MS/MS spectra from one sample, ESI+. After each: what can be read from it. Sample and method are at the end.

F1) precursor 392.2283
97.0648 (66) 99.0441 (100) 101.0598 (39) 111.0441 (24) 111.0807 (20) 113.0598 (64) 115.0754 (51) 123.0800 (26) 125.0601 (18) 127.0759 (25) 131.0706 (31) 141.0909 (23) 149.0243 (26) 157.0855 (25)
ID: Ion formula probably C18H34NO8+. Confidence 0.64. RT = 3.4 min.
Annotated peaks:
  97.0648: C6H9O+
  99.0441: C5H7O2+
  101.0598: C5H9O2+
  111.0441: C6H7O2+
  111.0807: C7H11O+
  113.0598: C6H9O2+
  115.0754: C6H11O2+
  123.0800: C8H11O+
  125.0601: C7H9O2+
  127.0759: C7H11O2+
  131.0706: C6H11O3+
  141.0909: C8H13O2+
  149.0243: C8H5O3+
  157.0855: C8H13O3+

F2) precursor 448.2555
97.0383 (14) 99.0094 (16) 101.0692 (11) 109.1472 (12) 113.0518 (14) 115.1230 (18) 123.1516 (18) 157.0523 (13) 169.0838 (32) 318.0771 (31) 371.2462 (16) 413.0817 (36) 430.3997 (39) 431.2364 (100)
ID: Ion formula probably C21H38NO9+. A better scan would help confirm this. Some main peaks are unassigned, so the spectrum may be mixed. RT = 3.5 min

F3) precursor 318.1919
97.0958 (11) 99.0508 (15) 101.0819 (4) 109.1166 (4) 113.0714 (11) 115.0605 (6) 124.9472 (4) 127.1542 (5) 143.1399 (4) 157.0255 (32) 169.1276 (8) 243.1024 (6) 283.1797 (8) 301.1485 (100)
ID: The ion is C15H28NO6+. A better scan would help confirm this. Some main peaks are unassigned, so the spectrum may be mixed. RT = 3.7 min

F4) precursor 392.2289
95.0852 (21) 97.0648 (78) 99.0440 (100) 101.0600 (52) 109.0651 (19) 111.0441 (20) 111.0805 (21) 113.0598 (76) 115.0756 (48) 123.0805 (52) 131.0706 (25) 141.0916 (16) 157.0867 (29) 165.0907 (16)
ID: Ion formula probably C18H34NO8+. Confidence 0.64. RT = 3.7 min.
Annotated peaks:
  95.0852: C7H11+
  97.0648: C6H9O+
  99.0440: C5H7O2+
  101.0600: C5H9O2+
  109.0651: C7H9O+
  111.0441: C6H7O2+
  111.0805: C7H11O+
  113.0598: C6H9O2+
  115.0756: C6H11O2+
  123.0805: C8H11O+
  131.0706: C6H11O3+
  141.0916: C8H13O2+
  157.0867: C8H13O3+
  165.0907: C10H13O2+

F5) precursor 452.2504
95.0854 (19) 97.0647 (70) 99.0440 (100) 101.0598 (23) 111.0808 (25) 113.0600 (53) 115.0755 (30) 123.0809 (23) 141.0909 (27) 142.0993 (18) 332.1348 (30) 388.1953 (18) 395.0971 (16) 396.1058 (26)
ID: By mass alone: 123.0809 C8H11O+, 115.0755 C6H11O2+, 113.0600 C6H9O2+, 111.0808 C7H11O+, 101.0598 C5H9O2+, 95.0854 C7H11+. RT = 3.6 min

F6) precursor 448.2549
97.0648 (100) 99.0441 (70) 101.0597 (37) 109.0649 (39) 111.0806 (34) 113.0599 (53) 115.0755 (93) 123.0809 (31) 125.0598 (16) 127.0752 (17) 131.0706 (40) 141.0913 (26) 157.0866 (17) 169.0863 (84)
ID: Ion formula probably C21H38NO9+. Confidence 0.59. RT = 3.7 min.
Annotated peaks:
  97.0648: C6H9O+
  99.0441: C5H7O2+
  101.0597: C5H9O2+
  109.0649: C7H9O+
  111.0806: C7H11O+
  113.0599: C6H9O2+
  115.0755: C6H11O2+
  123.0809: C8H11O+
  125.0598: C7H9O2+
  127.0752: C7H11O2+
  131.0706: C6H11O3+
  141.0913: C8H13O2+
  157.0866: C8H13O3+
  169.0863: C9H13O3+

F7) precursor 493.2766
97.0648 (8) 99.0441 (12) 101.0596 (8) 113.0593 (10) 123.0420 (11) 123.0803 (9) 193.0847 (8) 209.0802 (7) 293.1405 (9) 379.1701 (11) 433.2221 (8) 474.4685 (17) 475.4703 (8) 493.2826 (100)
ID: By mass alone: 99.0441 C5H7O2+, 97.0648 C6H9O+. RT = 3.6 min

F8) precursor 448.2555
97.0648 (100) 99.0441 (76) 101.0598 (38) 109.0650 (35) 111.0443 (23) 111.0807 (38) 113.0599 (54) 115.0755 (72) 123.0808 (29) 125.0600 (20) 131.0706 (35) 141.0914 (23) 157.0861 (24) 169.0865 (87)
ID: Ion formula probably C21H38NO9+. Confidence 0.59. RT = 3.5 min.
Annotated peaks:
  97.0648: C6H9O+
  99.0441: C5H7O2+
  101.0598: C5H9O2+
  109.0650: C7H9O+
  111.0443: C6H7O2+
  111.0807: C7H11O+
  113.0599: C6H9O2+
  115.0755: C6H11O2+
  123.0808: C8H11O+
  125.0600: C7H9O2+
  131.0706: C6H11O3+
  141.0914: C8H13O2+
  157.0861: C8H13O3+
  169.0865: C9H13O3+

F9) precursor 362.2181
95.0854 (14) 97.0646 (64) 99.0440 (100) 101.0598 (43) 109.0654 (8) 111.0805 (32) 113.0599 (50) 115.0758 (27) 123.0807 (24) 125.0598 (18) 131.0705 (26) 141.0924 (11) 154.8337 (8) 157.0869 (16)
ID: C17H32NO7+; most likely C17H28O7 as [M+NH4]+. No structure assigned. Confidence 0.78. RT = 3.5 min.
Annotated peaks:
  95.0854: C7H11+
  97.0646: C6H9O+
  99.0440: C5H7O2+
  101.0598: C5H9O2+
  109.0654: C7H9O+
  111.0805: C7H11O+
  113.0599: C6H9O2+
  115.0758: C6H11O2+
  123.0807: C8H11O+
  125.0598: C7H9O2+
  131.0705: C6H11O3+
  157.0869: C8H13O3+

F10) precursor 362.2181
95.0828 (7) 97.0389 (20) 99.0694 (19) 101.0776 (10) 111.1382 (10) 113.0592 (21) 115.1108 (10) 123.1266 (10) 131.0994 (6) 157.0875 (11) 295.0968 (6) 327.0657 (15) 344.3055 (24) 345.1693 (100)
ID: The ion is C17H32NO7+. A better scan would help confirm this. Some main peaks are unassigned, so the spectrum may be mixed. RT = 3.5 min

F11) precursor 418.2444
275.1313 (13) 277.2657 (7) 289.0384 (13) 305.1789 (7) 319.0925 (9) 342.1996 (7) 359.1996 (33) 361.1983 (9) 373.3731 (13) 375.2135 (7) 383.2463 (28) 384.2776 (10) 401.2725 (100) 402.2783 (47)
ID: The ion is C20H36NO8+. A better scan would help confirm this. Some main peaks are unassigned, so the spectrum may be mixed. RT = 3.7 min

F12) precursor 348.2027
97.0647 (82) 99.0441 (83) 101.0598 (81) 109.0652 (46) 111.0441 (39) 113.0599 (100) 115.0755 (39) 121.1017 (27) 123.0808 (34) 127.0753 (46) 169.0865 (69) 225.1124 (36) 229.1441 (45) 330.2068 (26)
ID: C16H30NO7+; most likely C16H26O7 as [M+NH4]+. No structure assigned. Confidence 0.78. RT = 3.6 min.
Annotated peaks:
  97.0647: C6H9O+
  99.0441: C5H7O2+
  101.0598: C5H9O2+
  109.0652: C7H9O+
  111.0441: C6H7O2+
  113.0599: C6H9O2+
  115.0755: C6H11O2+
  121.1017: C9H13+
  123.0808: C8H11O+
  127.0753: C7H11O2+
  169.0865: C9H13O3+ (C7H17NO4 lost)
  229.1441: C12H21O4+ (C4H9NO3 lost)

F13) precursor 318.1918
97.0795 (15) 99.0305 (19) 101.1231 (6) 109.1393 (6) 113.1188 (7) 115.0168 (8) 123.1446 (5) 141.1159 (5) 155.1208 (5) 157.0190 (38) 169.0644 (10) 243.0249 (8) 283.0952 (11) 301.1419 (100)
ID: The ion is C15H28NO6+. A better scan would help confirm this. Some main peaks are unassigned, so the spectrum may be mixed. RT = 3.6 min

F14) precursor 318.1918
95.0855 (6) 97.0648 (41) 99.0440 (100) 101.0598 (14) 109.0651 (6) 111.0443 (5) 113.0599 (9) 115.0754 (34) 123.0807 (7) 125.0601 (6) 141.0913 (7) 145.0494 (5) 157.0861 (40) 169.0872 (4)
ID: C15H28NO6+; most likely C15H24O6 as [M+NH4]+. No structure assigned. Confidence 0.87. RT = 3.5 min.
Structure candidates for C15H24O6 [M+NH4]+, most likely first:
  CC=COC1C(C2COC(C)(C)O2)OC2OC(C)(C)OC21: 0.11
  none of these: 0.89
Annotated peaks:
  95.0855: C7H11+
  97.0648: C6H9O+
  99.0440: C5H7O2+
  101.0598: C5H9O2+
  109.0651: C7H9O+
  111.0443: C6H7O2+
  113.0599: C6H9O2+
  115.0754: C6H11O2+
  123.0807: C8H11O+ (C7H17NO5 lost)
  125.0601: C7H9O2+ (C8H19NO4 lost)
  141.0913: C8H13O2+ (C7H15NO4 lost)
  145.0494: C6H9O4+ (C9H19NO2 lost)
  157.0861: C8H13O3+ (C7H15NO3 lost)

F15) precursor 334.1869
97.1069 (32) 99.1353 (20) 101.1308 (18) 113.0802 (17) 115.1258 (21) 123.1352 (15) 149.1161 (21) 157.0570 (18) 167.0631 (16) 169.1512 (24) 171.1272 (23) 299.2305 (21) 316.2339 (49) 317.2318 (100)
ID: The ion is C15H28NO7+. A better scan would help confirm this. Some main peaks are unassigned, so the spectrum may be mixed. RT = 3.7 min

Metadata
Source: Homo sapiens
MS platform: LTQ Velos ETD
Clinical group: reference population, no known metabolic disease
Material: blood plasma
Method: LC-MS/MS lipidomics positive mode
Project: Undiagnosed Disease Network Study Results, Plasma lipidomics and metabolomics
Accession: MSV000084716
